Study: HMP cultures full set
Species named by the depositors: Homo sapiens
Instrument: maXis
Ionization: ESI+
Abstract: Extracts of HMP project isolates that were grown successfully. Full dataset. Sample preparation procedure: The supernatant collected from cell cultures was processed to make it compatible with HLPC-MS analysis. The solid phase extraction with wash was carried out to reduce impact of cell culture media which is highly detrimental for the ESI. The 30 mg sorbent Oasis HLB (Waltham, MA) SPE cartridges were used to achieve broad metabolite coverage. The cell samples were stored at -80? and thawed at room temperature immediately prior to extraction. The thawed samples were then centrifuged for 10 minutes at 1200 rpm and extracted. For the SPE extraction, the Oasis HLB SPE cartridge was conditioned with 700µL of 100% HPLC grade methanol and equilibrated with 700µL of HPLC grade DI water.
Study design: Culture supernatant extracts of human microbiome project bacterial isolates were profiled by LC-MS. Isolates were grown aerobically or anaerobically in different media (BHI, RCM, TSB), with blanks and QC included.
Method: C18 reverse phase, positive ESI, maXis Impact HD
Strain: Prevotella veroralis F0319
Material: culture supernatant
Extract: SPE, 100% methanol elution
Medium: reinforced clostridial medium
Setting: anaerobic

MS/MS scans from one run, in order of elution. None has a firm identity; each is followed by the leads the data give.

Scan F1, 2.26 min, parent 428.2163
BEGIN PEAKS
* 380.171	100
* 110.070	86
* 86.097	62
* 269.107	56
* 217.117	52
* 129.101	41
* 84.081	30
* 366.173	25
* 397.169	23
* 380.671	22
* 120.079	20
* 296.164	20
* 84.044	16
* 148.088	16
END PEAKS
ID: Fragments with one fitting formula: 86.097 C5H12N+, 84.081 C5H10N+. Commonly read as 86.097 (leucine or isoleucine immonium), 84.081 (lysine or pipecolate immonium), though other structures fit. No formula scored well. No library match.

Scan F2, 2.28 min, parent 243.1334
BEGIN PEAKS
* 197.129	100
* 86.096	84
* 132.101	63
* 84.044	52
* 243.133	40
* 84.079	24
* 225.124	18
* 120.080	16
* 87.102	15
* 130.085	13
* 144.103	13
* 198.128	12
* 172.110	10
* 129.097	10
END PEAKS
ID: Likely formula C11H18N2O4 ([M+H]+, ion C11H19N2O4+). Likely class: Carboxylic acids and derivatives.
Assigned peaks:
- 243.133: C11H19N2O4+ precursor
- 225.124: C11H17N2O3+ (H2O lost)
- 197.129: C10H17N2O2+ (CH2O2 lost)
- 144.103: C7H14NO2+ (C4H5NO2 lost)
- 132.101: C6H14NO2+
- 130.085: C6H12NO2+
- 120.080: C8H10N+
- 86.096: C5H12N+
- 84.044: C4H6NO+
Possible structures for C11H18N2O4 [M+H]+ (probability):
- Pyroglutamylleucine, CC(C)CC(NC(=O)C1CCC(=O)N1)C(=O)O, p=0.20
- PyroglutamylIsoleucine, CCC(C)C(NC(=O)C1CCC(=O)N1)C(=O)O, p=0.08
- 2-[(5-oxopyrrolidine-2-carbonyl)amino]hexanoic acid, CCCCC(NC(=O)C1CCC(=O)N1)C(=O)O, p=0.06
- none of these, p=0.66

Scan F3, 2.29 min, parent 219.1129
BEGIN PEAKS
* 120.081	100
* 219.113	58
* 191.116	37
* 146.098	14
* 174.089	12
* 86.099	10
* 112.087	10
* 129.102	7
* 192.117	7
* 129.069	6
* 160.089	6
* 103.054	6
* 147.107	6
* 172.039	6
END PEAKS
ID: Likely formula C12H14N2O2 ([M+H]+, ion C12H15N2O2+). Likely class: Carboxylic acids and derivatives. This scan alone may not settle the call.
Assigned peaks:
- 219.113: C12H15N2O2+ precursor
- 129.069: C10H9+ (C2H6N2O2 lost)
- 120.081: C8H10N+ (C4H5NO2 lost)
- 103.054: C8H7+
Possible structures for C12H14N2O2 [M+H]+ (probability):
- Cyclo(L-Phe-Ala), CC1NC(=O)C(Cc2ccccc2)NC1=O, p=0.26
- CC(N)C1=NC(Cc2ccccc2)C(=O)O1 (in silico), p=0.04
- CC1N=C(C(N)Cc2ccccc2)OC1=O (in silico), p=0.03
- none of these, p=0.67
